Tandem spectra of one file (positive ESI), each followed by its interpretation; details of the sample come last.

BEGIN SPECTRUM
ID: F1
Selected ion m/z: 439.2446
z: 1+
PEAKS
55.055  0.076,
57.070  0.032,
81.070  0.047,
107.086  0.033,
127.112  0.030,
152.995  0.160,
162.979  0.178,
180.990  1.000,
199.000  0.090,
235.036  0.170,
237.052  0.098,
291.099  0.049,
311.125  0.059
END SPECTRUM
Likely formula C20H39O8P ([M+H]+, ion C20H40O8P+). Retention 305 s.
Structure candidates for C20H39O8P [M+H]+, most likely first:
CCCCOC(=O)C(CC(=O)OCCCCO)P(=O)(OCCCC)OCCCC (in silico) 12%
CCCCOC(=O)C(CC(=O)OCC(O)CC)P(=O)(OCCCC)OCCCC (in silico) 3%
other 85%

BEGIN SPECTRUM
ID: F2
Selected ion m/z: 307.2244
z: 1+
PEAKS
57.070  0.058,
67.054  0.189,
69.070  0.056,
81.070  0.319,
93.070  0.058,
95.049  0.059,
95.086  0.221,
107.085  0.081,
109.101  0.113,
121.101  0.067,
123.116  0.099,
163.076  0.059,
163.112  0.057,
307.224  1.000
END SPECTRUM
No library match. Formula candidates: C17H32NaO3+ (score 0.08, explains 93%). Low-mass fragments fit 123.116 C9H15+, 109.101 C8H13+, 107.085 C8H11+, 95.086 C7H11+, 95.049 C6H7O+, 93.070 C7H9+, 81.070 C6H9+, 67.054 C5H7+. Retention 315 s.

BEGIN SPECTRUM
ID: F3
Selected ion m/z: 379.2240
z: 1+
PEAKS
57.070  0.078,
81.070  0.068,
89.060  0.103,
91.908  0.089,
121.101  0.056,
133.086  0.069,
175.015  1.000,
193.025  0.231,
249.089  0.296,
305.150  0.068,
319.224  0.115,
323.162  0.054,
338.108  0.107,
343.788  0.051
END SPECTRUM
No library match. Formula candidates: C18H36O6P+ (score 0.26, explains 74%). Low-mass fragments fit 133.086 C6H13O3+, 121.101 C9H13+, 89.060 C4H9O2+, 81.070 C6H9+, 57.070 C4H9+. Retention 309 s.

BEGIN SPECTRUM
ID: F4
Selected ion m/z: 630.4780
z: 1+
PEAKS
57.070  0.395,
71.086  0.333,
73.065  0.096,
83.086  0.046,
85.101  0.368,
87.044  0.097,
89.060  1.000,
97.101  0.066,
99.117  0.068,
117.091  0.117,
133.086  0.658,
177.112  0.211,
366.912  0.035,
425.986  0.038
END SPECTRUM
[M+NH4]+ of C31H64O11; a weak lead is CCCCCCCCCCCOCCOCCOCCOCCOCCOCCOCCOCCOCCOCCO or something close to it. Class: Organooxygen compounds. Retention 322 s.
Structure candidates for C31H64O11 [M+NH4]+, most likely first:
CCCCCCCCCCCOCCOCCOCCOCCOCCOCCOCCOCCOCCOCCO 60%
other 40%

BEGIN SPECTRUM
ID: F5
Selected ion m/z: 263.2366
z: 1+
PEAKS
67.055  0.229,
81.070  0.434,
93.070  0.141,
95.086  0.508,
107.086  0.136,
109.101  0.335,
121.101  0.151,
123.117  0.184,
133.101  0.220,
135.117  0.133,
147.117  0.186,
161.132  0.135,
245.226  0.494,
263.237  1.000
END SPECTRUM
Composition C18H31O+; not identified further. Retention 320 s.

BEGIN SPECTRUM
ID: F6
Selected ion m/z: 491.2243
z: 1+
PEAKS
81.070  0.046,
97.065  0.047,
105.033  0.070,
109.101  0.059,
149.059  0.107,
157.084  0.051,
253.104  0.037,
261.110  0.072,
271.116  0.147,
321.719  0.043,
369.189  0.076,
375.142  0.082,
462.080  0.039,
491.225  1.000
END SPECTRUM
Likely formula C24H36O9 ([M+Na]+, ion C24H36NaO9+). Class: Benzene and substituted derivatives. Retention 290 s.

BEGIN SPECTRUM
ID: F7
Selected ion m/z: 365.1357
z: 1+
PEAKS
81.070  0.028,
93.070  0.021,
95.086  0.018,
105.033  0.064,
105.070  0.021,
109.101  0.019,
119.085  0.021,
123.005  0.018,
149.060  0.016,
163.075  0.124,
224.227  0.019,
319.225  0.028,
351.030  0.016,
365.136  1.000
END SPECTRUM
Tentatively Di(propylene glycol) dibenzoate, CC(COCC(C)OC(=O)c1ccccc1)OC(=O)c1ccccc1 (C20H22O5, [M+Na]+). Retention 306 s.
Structure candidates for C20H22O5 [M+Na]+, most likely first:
Di(propylene glycol) dibenzoate, CC(COCC(C)OC(=O)c1ccccc1)OC(=O)c1ccccc1 52%
3-(3-benzoyloxypropoxy)propyl benzoate, O=C(OCCCOCCCOC(=O)c1ccccc1)c1ccccc1 7%
other 41%

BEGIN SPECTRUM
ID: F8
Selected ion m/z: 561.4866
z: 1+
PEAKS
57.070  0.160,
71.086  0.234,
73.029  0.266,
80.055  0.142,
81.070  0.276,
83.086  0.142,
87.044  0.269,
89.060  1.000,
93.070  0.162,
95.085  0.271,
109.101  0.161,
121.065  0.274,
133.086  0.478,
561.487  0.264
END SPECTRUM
Composition C36H65O4+; not identified further. A better scan would help confirm this. Retention 326 s.
Structure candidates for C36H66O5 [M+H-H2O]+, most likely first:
CCCCCCC(O)CC=CCCCCCCCC(=O)OC(=O)CCCCCCCC=CCC(O)CCCCCC 3%
CCCCCC=CCC(CCCCCCCCC(=O)O)OC(CC=CCCCCC)CCCCCCCCC(=O)O 3%
CCCCCCC(CC=CCCCCCCCC(=O)O)OC(CC=CCCCCCCCC(=O)O)CCCCCC 3%
CCCCCCC(O)CC=CCCCCCCCC(=O)OC(CC=CCCCCCCCC(=O)O)CCCCCC 3%
other 88%

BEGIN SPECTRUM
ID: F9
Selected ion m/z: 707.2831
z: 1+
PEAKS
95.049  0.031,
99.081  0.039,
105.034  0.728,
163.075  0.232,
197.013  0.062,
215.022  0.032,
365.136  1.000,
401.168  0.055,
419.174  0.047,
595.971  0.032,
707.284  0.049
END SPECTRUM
Tentatively Di(propylene glycol) dibenzoate, CC(COCC(C)OC(=O)c1ccccc1)OC(=O)c1ccccc1 (C20H22O5, [2M+Na]+). Another ion of the same compound would help confirm this. Retention 318 s.

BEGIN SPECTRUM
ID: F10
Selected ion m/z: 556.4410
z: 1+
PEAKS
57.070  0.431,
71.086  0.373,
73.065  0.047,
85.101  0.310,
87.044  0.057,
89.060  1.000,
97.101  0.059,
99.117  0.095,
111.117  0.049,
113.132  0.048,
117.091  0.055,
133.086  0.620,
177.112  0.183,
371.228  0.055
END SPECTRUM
[M+NH4]+ of C28H58O9; probably Octaethylene glycol monododecyl ether, CCCCCCCCCCCCOCCOCCOCCOCCOCCOCCOCCOCCO or a near isomer. Retention 334 s.
Structure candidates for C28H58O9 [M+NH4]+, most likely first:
Octaethylene glycol monododecyl ether, CCCCCCCCCCCCOCCOCCOCCOCCOCCOCCOCCOCCO 74%
other 26%

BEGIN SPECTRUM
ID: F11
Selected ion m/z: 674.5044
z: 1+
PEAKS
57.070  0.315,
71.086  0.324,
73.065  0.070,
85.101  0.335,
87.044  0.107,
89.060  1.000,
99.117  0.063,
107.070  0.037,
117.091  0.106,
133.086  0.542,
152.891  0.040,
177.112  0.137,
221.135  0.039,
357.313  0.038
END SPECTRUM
[M+NH4]+ of C33H68O12; a weak lead is CCCCCCCCCCCOCCOCCOCCOCCOCCOCCOCCOCCOCCOCCOCCO or something close to it. Class: Organooxygen compounds. Retention 323 s.
Structure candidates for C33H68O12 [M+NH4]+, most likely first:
CCCCCCCCCCCOCCOCCOCCOCCOCCOCCOCCOCCOCCOCCOCCO 66%
other 34%

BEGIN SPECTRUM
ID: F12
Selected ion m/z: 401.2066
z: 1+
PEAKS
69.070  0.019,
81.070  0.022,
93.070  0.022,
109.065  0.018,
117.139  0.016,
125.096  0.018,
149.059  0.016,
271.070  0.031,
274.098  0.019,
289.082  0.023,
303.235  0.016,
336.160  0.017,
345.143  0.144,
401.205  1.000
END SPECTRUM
Best ion formula, uncertain: C22H29N2O5+. Retention 308 s.

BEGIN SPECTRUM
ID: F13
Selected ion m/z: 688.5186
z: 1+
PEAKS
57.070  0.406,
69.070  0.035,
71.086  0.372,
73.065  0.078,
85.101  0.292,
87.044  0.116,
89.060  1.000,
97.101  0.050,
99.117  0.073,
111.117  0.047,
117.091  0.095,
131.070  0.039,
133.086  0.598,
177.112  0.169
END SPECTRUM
[M+NH4]+ of C34H70O12; a weak lead is CCCCCCCCCCCCOCCOCCOCCOCCOCCOCCOCCOCCOCCOCCOCCO or something close to it. Class: Organooxygen compounds. Retention 332 s.
Structure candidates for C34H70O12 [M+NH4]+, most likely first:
CCCCCCCCCCCCOCCOCCOCCOCCOCCOCCOCCOCCOCCOCCOCCO 57%
other 43%

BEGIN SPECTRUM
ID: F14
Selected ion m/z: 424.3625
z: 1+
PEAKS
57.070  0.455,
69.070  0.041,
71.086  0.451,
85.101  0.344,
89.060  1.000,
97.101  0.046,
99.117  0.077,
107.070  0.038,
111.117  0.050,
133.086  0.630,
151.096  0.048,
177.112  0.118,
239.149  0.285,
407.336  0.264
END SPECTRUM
[M+NH4]+ of C22H46O6; a weak lead is Laureth-5, CCCCCCCCCCCCOCCOCCOCCOCCOCCO or something close to it. Retention 337 s.
Structure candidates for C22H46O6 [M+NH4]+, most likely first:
Laureth-5, CCCCCCCCCCCCOCCOCCOCCOCCOCCO 69%
CCCCCC(C)CCCCCOCCOCCOCCOCCOCCO 7%
CCCCCCCCC(C)CCOCCOCCOCCOCCOCCO 6%
CCCCCCC(C)CCCCOCCOCCOCCOCCOCCO 3%
other 15%

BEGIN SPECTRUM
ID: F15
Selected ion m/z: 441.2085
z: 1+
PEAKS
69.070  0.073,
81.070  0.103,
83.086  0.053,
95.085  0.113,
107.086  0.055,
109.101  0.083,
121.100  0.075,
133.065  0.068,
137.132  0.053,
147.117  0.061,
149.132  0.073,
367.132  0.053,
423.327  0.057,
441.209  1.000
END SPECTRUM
Best ion formula, uncertain: C20H34NaO9+. A better scan would help confirm this. Retention 295 s.

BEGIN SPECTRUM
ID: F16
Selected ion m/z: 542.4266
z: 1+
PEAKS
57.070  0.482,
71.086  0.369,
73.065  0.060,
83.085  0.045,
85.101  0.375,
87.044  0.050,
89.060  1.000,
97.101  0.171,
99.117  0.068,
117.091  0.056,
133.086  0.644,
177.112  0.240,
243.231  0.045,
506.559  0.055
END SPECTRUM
[M+NH4]+ of C27H56O9; a weak lead is CCCCCCCCCCCOCCOCCOCCOCCOCCOCCOCCOCCO or something close to it. Retention 321 s.
Structure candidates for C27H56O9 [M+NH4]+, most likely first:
CCCCCCCCCCCOCCOCCOCCOCCOCCOCCOCCOCCO 61%
other 39%

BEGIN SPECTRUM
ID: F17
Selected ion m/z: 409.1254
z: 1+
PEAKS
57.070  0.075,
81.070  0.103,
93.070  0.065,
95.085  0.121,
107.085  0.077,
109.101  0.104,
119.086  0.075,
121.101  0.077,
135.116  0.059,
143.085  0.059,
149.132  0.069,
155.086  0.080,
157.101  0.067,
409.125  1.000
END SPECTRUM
Best ion formula, uncertain: C21H22NaO7+. Retention 309 s.

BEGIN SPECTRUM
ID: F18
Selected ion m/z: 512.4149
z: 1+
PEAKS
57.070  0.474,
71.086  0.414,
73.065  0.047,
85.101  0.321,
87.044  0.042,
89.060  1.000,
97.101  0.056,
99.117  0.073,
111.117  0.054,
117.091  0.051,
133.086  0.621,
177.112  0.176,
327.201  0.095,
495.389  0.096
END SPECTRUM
[M+NH4]+ of C26H54O8; a weak lead is Dodecylheptaglycol, CCCCCCCCCCCCOCCOCCOCCOCCOCCOCCOCCO or something close to it. Class: Organooxygen compounds. Retention 335 s.
Structure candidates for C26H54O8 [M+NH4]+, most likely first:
Dodecylheptaglycol, CCCCCCCCCCCCOCCOCCOCCOCCOCCOCCOCCO 54%
other 46%

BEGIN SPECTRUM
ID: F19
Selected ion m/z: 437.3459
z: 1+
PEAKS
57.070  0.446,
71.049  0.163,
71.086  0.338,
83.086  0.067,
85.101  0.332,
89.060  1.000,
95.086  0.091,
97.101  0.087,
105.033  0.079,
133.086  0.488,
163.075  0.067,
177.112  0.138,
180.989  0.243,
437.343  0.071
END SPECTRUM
[M+H]+ of C23H48O7; a weak lead is CCCCCCCCCCCOCCOCCOCCOCCOCCOCCO or something close to it. Retention 324 s.
Structure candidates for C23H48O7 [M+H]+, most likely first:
CCCCCCCCCCCOCCOCCOCCOCCOCCOCCO 57%
other 43%

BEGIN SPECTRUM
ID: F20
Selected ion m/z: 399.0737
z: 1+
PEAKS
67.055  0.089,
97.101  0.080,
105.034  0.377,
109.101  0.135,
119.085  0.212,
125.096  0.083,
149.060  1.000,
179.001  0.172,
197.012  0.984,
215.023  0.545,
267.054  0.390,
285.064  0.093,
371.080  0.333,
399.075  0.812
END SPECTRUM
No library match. Formula candidates: C17H19O9S+ (score 0.50, explains 83%). Mass differences fit CO to 371.080. Low-mass fragments fit 125.096 C8H13O+, 119.085 C9H11+, 109.101 C8H13+, 97.101 C7H13+, 67.055 C5H7+. Retention 291 s.

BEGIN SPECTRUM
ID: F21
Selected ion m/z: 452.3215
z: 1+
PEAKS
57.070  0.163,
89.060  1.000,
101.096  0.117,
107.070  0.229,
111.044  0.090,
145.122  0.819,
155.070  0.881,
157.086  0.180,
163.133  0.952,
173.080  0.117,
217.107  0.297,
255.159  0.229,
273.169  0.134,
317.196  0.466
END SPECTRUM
[M+NH4]+ of C22H42O8, probably Bis[2-(2-butoxyethoxy)ethyl] hexandioate, CCCCOCCOCCOC(=O)CCCCC(=O)OCCOCCOCCCC. Retention 320 s.
Structure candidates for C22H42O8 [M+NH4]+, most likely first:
Bis[2-(2-butoxyethoxy)ethyl] hexandioate, CCCCOCCOCCOC(=O)CCCCC(=O)OCCOCCOCCCC 70%
other 30%

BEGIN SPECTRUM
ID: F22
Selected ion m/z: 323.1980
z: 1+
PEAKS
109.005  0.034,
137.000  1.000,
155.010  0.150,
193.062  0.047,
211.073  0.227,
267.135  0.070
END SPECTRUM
[M+H]+ of C15H31O5P, probably butyl 3-dibutoxyphosphorylpropanoate, CCCCOC(=O)CCP(=O)(OCCCC)OCCCC. Class: Organic phosphonic acids and derivatives. Retention 313 s.
Structure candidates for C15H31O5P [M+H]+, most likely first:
butyl 3-dibutoxyphosphorylpropanoate, CCCCOC(=O)CCP(=O)(OCCCC)OCCCC 73%
other 27%

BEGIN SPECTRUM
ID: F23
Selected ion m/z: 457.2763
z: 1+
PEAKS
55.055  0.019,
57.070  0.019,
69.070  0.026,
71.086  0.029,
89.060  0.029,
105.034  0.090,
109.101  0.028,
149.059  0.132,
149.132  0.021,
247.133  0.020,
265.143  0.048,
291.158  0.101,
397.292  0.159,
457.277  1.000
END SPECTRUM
Tentatively Bis[2-(2-butoxyethoxy)ethyl] hexandioate, CCCCOCCOCCOC(=O)CCCCC(=O)OCCOCCOCCCC (C22H42O8, [M+Na]+). Another ion of the same compound would help confirm this. Retention 320 s.

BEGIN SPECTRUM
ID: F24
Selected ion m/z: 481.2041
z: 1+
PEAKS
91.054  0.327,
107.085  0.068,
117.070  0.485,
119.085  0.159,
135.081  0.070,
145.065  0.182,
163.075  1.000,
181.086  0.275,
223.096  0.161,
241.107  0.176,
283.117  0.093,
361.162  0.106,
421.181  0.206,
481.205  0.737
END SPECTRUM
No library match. Formula candidates: C22H34NaO10+ (score 0.34, explains 85%). Low-mass fragments fit 135.081 C9H11O+, 119.085 C9H11+, 117.070 C9H9+, 107.085 C8H11+, 91.054 C7H7+. Commonly read as 91.054 (benzyl or tropylium), though other structures fit. Retention 290 s.

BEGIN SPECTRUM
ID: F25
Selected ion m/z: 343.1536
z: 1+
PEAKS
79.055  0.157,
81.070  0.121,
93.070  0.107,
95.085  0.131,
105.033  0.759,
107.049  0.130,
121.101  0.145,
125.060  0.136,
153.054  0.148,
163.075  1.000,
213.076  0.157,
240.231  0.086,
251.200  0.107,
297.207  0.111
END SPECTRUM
[M+H]+ of C20H22O5; probably Di(propylene glycol) dibenzoate, CC(COCC(C)OC(=O)c1ccccc1)OC(=O)c1ccccc1 or a near isomer. Class: Benzene and substituted derivatives. Retention 318 s.
Structure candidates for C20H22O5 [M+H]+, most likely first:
Di(propylene glycol) dibenzoate, CC(COCC(C)OC(=O)c1ccccc1)OC(=O)c1ccccc1 34%
2-(2-benzoyloxypropoxy)propyl benzoate, CC(COC(=O)c1ccccc1)OCC(C)OC(=O)c1ccccc1 14%
1-(1-benzoyloxypropoxy)propyl benzoate, CCC(OC(=O)c1ccccc1)OC(CC)OC(=O)c1ccccc1 8%
3-(3-benzoyloxypropoxy)propyl benzoate, O=C(OCCCOCCCOC(=O)c1ccccc1)c1ccccc1 4%
other 40%

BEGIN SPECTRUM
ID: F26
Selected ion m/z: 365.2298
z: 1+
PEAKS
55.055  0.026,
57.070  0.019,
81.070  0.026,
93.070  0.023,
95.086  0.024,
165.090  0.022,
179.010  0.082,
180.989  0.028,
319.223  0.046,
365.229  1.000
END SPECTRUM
Best ion formula, uncertain: C19H34NaO5+. Another ion of the same compound would help confirm this. Retention 303 s.

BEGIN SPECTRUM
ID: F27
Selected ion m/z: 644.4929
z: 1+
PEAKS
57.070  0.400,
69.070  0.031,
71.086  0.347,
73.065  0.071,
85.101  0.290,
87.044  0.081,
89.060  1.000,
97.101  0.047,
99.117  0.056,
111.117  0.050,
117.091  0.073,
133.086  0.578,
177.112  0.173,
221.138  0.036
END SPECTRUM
[M+NH4]+ of C32H66O11; a weak lead is CCCCCCCCCCCCOCCOCCOCCOCCOCCOCCOCCOCCOCCOCCO or something close to it. Class: Organooxygen compounds. Retention 333 s.
Structure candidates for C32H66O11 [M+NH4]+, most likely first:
CCCCCCCCCCCCOCCOCCOCCOCCOCCOCCOCCOCCOCCOCCO 54%
other 46%

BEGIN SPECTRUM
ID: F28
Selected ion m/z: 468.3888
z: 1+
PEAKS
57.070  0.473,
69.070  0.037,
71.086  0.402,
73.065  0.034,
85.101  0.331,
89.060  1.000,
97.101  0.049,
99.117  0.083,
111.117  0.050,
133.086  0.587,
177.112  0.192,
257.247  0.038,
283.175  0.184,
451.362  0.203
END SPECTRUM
[M+NH4]+ of C24H50O7; a weak lead is Hexaethylene glycol monododecyl ether, CCCCCCCCCCCCOCCOCCOCCOCCOCCOCCO or something close to it. Class: Organooxygen compounds. Retention 336 s.
Structure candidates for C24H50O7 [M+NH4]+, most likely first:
Hexaethylene glycol monododecyl ether, CCCCCCCCCCCCOCCOCCOCCOCCOCCOCCO 57%
other 43%

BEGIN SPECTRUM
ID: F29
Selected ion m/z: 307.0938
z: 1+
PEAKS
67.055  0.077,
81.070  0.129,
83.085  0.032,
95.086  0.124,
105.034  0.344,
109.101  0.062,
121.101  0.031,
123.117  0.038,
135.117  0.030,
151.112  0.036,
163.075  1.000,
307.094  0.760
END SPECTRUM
Likely formula C17H16O4 ([M+Na]+, ion C17H16NaO4+). Retention 313 s.
Structure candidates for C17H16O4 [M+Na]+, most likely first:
CC(COC(=O)c1ccccc1)OC(=O)c1ccccc1 47%
3-benzoyloxypropyl benzoate, O=C(OCCCOC(=O)c1ccccc1)c1ccccc1 14%
other 39%

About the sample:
Sample origin: Homo sapiens
Mass spectrometer: Q Exactive
Clinical group: Staphylococcus aureus device infection
Material: skin swab
Treatment: bacteriophage therapy with antibiotics
Time: day 19
Method: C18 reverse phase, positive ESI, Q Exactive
Extract: ethanol-water (1:1)
Title: Bacteriophage
